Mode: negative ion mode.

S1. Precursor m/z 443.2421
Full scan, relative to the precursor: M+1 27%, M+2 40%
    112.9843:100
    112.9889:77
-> Ion formula probably C20H40ClO8-. This ion alone may not settle the call. Some main peaks are unassigned, so the spectrum may be mixed. Observed at 9.0 min.

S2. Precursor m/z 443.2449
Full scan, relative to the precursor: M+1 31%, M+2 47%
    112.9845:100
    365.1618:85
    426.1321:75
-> The ion is C26H35O6-. This scan alone may not settle the call. Some main peaks are unassigned, so the spectrum may be mixed. Observed at 8.9 min.

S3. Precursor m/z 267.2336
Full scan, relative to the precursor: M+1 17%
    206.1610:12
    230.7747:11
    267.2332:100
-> The ion is C17H31O2-. This scan alone may not settle the call. Observed at 8.8 min.

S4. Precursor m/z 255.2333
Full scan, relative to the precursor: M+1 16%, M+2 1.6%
    206.0590:1
    237.2217:1 "C16H29O- loss of H2O"
    255.2334:100 "precursor"
-> The ion is C16H31O2-. This scan alone may not settle the call. Observed at 9.0 min.

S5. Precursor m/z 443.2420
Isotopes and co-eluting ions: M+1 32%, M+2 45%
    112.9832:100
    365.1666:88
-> Ion formula probably C20H40ClO8-. This ion alone may not settle the call. Some main peaks are unassigned, so the spectrum may be mixed. Observed at 8.9 min.

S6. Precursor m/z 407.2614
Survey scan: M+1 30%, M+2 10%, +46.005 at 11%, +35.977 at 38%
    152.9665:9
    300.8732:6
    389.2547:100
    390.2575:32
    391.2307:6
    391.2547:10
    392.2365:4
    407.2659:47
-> Ion formula probably C24H39O3S-. This scan alone may not settle the call. Observed at 8.7 min.

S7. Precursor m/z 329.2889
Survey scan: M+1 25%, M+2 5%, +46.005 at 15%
    236.1043:1
    311.2767:8 "C20H39S- loss of H2O"
    312.2830:1
    313.2577:8 "C19H37OS- loss of CH4"
    314.2619:3
    329.2890:100 "precursor"
-> Ion formula probably C20H41OS-. This scan alone may not settle the call. Observed at 9.0 min.

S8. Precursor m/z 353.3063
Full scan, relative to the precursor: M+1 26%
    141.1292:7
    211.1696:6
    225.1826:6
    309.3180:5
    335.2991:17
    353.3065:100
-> The ion is C22H41O3-. This scan alone may not settle the call. Observed at 8.6 min.

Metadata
Mass spectrometer: Bruker timsTOF
Run type: blank
Title: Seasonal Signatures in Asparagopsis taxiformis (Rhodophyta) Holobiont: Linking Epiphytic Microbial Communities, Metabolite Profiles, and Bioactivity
